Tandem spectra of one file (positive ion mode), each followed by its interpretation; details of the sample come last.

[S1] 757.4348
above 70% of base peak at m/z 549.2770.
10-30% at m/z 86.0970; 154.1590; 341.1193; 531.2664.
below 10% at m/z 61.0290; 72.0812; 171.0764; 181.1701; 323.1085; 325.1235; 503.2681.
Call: Low-mass fragments fit 171.0764 C7H11N2O3+, 154.1590 C10H20N+, 86.0970 C5H12N+, 72.0812 C4H10N+. No confident formula. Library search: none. Eluted at 137 s.

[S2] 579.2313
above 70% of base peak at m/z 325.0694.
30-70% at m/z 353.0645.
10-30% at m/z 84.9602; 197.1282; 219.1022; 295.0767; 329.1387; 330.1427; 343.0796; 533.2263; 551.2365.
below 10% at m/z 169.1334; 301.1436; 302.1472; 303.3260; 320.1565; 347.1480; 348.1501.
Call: Mass differences fit CH2O2 to 533.2263. Candidate ion formulas, none certain: C29H36N2NaO9+ (83% of fragment height). If right, neutral C29H36N2O9, [M+Na]+. Under C29H36N2NaO9+: fragments: 551.2365 C28H36N2NaO8+, 533.2263 C28H34N2NaO7+, 353.0645 C17H14NaO7+, 347.1480 C17H24NaO6+, 343.0796 C16H16NaO7+, 329.1387 C19H21O5+, 325.0694 C16H14NaO6+, 301.1436 C18H21O4+, 295.0767 C21H11O2+, 219.1022 C13H15O3+, 197.1282 C10H17N2O2+, 169.1334 C9H17N2O+. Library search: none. Eluted at 127 s.

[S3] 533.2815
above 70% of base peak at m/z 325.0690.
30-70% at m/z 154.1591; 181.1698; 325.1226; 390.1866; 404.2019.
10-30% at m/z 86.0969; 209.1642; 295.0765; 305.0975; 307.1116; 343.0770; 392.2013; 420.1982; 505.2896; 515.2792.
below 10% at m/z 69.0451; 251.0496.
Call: Low-mass fragments fit 154.1591 C10H20N+, 86.0969 C5H12N+, 69.0451 C3H5N2+. No confident formula. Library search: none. Eluted at 128 s.

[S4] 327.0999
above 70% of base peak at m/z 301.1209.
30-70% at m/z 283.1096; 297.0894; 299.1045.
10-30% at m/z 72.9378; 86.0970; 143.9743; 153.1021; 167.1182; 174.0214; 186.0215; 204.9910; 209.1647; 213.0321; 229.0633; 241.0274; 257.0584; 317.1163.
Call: Likely iron adduct ion: FeC13H23N2O4+. Confidence 0.86. Eluted at 131 s.

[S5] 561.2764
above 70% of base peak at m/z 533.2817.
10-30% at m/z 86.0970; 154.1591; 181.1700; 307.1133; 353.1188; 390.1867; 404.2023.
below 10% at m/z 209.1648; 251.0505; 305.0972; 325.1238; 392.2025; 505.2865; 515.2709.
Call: Low-mass fragments fit 154.1591 C10H20N+, 86.0970 C5H12N+. Candidate ion formulas, none certain: C36H37N2O4+ (94% of fragment height). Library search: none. Eluted at 134 s.

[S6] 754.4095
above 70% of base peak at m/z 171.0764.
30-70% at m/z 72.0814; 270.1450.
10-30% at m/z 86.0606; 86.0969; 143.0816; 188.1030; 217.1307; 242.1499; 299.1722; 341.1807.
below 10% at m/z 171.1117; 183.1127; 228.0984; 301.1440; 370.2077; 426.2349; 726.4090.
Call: C33H56N9O11+; most likely C33H55N9O11 as [M+H]+. No structure assigned. Confidence 0.80. Eluted at 130 s.
Peak formulas, by exact mass: 72.0814 C4H10N+; 86.0606 C4H8NO+; 86.0969 C5H12N+; 143.0816 C6H11N2O2+; 171.0764 C7H11N2O3+; 183.1127 C9H15N2O2+; 188.1030 C7H14N3O3+; 217.1307 C8H17N4O3+; 228.0984 C9H14N3O4+; 242.1499 C11H20N3O3+; 270.1450 C12H20N3O4+; 299.1722 C13H23N4O4+; 301.1440 C18H21O4+; 341.1807 C14H29O9+; 370.2077 C15H32NO9+

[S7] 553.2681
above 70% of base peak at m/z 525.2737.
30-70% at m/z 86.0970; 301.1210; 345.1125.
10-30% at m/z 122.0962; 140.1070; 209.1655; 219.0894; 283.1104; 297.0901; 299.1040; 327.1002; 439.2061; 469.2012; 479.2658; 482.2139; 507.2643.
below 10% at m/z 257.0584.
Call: Mass differences fit CO to 525.2737, CH2O2 to 507.2643. Low-mass fragments fit 140.1070 C8H14NO+, 86.0970 C5H12N+. No confident formula. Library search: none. Eluted at 130 s.

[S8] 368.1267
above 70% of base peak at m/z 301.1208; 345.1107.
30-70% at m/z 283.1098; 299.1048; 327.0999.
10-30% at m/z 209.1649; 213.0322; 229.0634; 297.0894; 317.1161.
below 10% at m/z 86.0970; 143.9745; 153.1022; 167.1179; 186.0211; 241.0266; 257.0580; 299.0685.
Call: Likely iron adduct ion: FeC15H26N3O4+. Confidence 0.84. Eluted at 139 s.

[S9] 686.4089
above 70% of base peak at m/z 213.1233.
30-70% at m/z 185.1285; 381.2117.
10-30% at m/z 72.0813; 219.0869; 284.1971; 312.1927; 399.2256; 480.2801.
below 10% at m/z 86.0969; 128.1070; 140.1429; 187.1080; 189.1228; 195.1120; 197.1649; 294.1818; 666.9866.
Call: Low-mass fragments fit 128.1070 C7H14NO+, 86.0969 C5H12N+, 72.0813 C4H10N+. No confident formula. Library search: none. Eluted at 126 s.

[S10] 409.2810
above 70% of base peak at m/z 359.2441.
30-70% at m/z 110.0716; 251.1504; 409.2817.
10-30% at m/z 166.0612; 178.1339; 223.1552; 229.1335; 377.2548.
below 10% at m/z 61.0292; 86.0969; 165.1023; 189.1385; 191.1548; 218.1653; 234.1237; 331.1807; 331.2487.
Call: Tentative composition C21H37N4O4+. Confidence 0.62. Eluted at 130 s.
Peak formulas, by exact mass: 61.0292 C2H5O2+; 86.0969 C5H12N+; 110.0716 C5H8N3+; 165.1023 C9H13N2O+; 166.0612 C7H8N3O2+; 178.1339 C10H16N3+; 189.1385 C12H17N2+; 191.1548 C12H19N2+; 218.1653 C13H20N3+ loss of C8H17NO4; 223.1552 C11H19N4O+ loss of C10H18O3; 234.1237 C12H16N3O2+ loss of C9H21NO2; 251.1504 C12H19N4O2+ loss of C9H18O2; 359.2441 C20H31N4O2+ loss of CH6O2; 377.2548 C20H33N4O3+ loss of CH4O; 409.2817 C21H37N4O4+ (precursor)

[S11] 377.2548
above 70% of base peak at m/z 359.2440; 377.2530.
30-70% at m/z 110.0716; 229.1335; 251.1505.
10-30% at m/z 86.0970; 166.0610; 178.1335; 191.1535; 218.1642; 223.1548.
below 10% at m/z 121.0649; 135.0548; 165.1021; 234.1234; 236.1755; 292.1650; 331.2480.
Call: Candidate ion formulas, none certain: C20H33N4O3+ (47% of fragment height). If right, neutral C20H32N4O3, [M+H]+. Under C20H33N4O3+: fragments: 359.2440 C20H31N4O2+, 251.1505 C12H19N4O2+, 236.1755 C13H22N3O+, 234.1234 C12H16N3O2+, 229.1335 C14H17N2O+, 178.1335 C10H16N3+, 166.0610 C7H8N3O2+, 165.1021 C9H13N2O+, 135.0548 C7H7N2O+, 121.0649 C8H9O+, 110.0716 C5H8N3+, 86.0970 C5H12N+. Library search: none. Eluted at 128 s.

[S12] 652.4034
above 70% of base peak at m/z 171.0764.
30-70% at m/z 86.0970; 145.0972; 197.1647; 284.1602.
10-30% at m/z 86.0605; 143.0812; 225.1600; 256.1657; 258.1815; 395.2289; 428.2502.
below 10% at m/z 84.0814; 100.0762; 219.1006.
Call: Low-mass fragments fit 171.0764 C7H11N2O3+, 145.0972 C6H13N2O2+, 100.0762 C5H10NO+, 86.0970 C5H12N+, 86.0605 C4H8NO+, 84.0814 C5H10N+. No confident formula. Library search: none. Eluted at 137 s.

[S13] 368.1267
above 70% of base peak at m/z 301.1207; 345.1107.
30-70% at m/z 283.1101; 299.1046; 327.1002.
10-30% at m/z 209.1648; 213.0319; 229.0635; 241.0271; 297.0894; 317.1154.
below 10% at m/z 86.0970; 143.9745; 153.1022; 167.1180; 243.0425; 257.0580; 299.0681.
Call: Likely iron adduct ion: FeC15H26N3O4+. Confidence 0.84. Eluted at 128 s.

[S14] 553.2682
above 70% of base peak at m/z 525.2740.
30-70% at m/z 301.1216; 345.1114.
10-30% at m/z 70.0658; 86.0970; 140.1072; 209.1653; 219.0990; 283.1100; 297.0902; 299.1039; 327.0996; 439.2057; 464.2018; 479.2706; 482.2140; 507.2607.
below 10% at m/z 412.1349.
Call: Mass differences fit CO to 525.2740. Low-mass fragments fit 140.1072 C8H14NO+, 86.0970 C5H12N+. No confident formula. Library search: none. Eluted at 136 s.

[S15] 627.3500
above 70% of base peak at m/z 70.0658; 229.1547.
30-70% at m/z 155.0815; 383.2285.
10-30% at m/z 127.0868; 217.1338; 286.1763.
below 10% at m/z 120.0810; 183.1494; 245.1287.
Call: [M+H]+ of C32H46N6O7; probably Isoleucine, L-prolyl-phenylalanyl-prolylglycyl-prolyl-, CCC(C)C(NC(=O)C1CCCN1C(=O)CNC(=O)C1CCCN1C(=O)C(Cc1ccccc1)NC(=O)C1CCCN1)C(=O)O or a near isomer. Likely class: Polypeptides. Confidence 0.74. Eluted at 136 s.
Candidates for C32H46N6O7 [M+H]+, with the chance of each: 0.74 Isoleucine, L-prolyl-phenylalanyl-prolylglycyl-prolyl-, CCC(C)C(NC(=O)C1CCCN1C(=O)CNC(=O)C1CCCN1C(=O)C(Cc1ccccc1)NC(=O)C1CCCN1)C(=O)O; 0.26 other
Peak formulas, by exact mass: 70.0658 C4H8N+; 120.0810 C8H10N+; 127.0868 C6H11N2O+; 155.0815 C7H11N2O2+; 183.1494 C10H19N2O+; 217.1338 C13H17N2O+; 229.1547 C11H21N2O3+; 245.1287 C14H17N2O2+; 286.1763 C13H24N3O4+

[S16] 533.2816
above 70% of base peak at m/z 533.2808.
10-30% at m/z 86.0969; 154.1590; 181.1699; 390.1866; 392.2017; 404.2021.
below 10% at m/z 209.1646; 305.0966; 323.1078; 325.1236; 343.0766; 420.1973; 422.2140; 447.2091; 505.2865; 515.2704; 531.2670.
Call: Low-mass fragments fit 154.1590 C10H20N+, 86.0969 C5H12N+. No confident formula. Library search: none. Eluted at 139 s.

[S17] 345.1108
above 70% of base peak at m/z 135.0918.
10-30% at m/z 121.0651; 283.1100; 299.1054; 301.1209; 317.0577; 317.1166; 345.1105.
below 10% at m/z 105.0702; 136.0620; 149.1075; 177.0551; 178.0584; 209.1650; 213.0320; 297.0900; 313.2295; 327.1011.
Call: Mass differences fit CO to 317.1166, CO2 to 301.1209, CH2O2 to 299.1054. Low-mass fragments fit 149.1075 C9H13N2+, 136.0620 C5H6N5+, 135.0918 C8H11N2+, 121.0651 C8H9O+, 105.0702 C8H9+. No confident formula. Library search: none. Eluted at 138 s.

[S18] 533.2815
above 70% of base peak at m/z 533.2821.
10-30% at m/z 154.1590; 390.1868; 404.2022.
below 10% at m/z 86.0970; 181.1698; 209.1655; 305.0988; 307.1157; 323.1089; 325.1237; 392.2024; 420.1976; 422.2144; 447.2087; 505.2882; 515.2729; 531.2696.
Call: Mass differences fit H2O to 515.2729, CO to 505.2882. Low-mass fragments fit 154.1590 C10H20N+, 86.0970 C5H12N+. No confident formula. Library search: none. Eluted at 133 s.

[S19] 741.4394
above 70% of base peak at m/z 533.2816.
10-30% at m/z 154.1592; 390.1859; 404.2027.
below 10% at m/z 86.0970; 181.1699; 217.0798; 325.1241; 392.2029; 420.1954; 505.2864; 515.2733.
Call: Low-mass fragments fit 154.1592 C10H20N+, 86.0970 C5H12N+. No confident formula. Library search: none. Eluted at 134 s.

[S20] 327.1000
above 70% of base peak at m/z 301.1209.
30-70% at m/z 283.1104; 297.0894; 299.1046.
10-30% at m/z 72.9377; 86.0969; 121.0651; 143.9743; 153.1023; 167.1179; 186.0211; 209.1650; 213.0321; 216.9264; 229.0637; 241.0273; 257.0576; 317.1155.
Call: Likely iron adduct ion: FeC13H23N2O4+. Confidence 0.86. Eluted at 137 s.

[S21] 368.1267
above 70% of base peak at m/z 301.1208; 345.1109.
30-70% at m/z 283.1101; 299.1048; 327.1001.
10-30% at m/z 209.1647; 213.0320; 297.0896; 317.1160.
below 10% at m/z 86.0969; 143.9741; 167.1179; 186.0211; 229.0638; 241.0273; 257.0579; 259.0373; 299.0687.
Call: Likely iron adduct ion: FeC15H26N3O4+. Confidence 0.84. Eluted at 134 s.

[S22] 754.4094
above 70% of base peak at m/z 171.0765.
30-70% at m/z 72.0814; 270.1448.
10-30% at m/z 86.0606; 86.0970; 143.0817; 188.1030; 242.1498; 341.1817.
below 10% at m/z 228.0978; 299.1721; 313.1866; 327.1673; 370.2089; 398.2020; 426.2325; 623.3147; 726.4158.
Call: C33H56N9O11+; most likely C33H55N9O11 as [M+H]+. No structure assigned. Confidence 0.80. Eluted at 135 s.
Peak formulas, by exact mass: 72.0814 C4H10N+; 86.0606 C4H8NO+; 86.0970 C5H12N+; 143.0817 C6H11N2O2+; 171.0765 C7H11N2O3+; 188.1030 C7H14N3O3+; 228.0978 C9H14N3O4+; 242.1498 C11H20N3O3+; 270.1448 C12H20N3O4+; 299.1721 C13H23N4O4+; 313.1866 C13H29O8+; 327.1673 C14H23N4O5+; 341.1817 C14H29O9+; 426.2325 C14H32N7O8+; 623.3147 C27H43N8O9+ loss of C6H13NO2; 726.4158 C32H56N9O10+ loss of CO

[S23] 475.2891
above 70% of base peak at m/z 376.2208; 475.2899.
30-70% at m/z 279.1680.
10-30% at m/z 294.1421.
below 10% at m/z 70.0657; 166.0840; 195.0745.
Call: C23H40N4NaO5+; most likely C23H40N4O5 as [M+Na]+. No structure assigned. Confidence 0.87. Eluted at 130 s.
Peak formulas, by exact mass: 70.0657 C4H8N+; 166.0840 C7H13NNaO2+; 195.0745 C7H12N2NaO3+; 376.2208 C18H31N3NaO4+ loss of C5H9NO; 475.2899 C23H40N4NaO5+ (precursor)

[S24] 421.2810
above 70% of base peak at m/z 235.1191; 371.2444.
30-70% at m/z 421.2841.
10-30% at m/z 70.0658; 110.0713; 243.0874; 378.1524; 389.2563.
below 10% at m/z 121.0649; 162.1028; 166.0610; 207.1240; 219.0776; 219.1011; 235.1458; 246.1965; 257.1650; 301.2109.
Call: C22H37N4O4+; most likely C22H36N4O4 as [M+H]+. No structure assigned. Confidence 0.72. Eluted at 139 s.
Peak formulas, by exact mass: 70.0658 C4H8N+; 110.0713 C5H8N3+; 121.0649 C8H9O+; 162.1028 C9H12N3+; 166.0610 C7H8N3O2+; 207.1240 C10H15N4O+; 219.0776 C11H11N2O3+; 235.1191 C11H15N4O2+ loss of C11H22O2; 246.1965 C15H24N3+ loss of C7H13NO4; 257.1650 C16H21N2O+ loss of C6H16N2O3; 371.2444 C21H31N4O2+ loss of CH6O2; 389.2563 C21H33N4O3+ loss of CH4O; 421.2841 C22H37N4O4+ (precursor)

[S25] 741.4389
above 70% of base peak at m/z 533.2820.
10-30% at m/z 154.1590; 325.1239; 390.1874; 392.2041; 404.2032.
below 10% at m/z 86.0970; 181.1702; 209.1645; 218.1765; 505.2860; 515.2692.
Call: Low-mass fragments fit 154.1590 C10H20N+, 86.0970 C5H12N+. No confident formula. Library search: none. Eluted at 129 s.

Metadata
Sample origin: Staphylococcus
MS platform: Q Exactive HF
Preparation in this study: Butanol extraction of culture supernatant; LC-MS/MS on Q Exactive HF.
Medium: BHI
Data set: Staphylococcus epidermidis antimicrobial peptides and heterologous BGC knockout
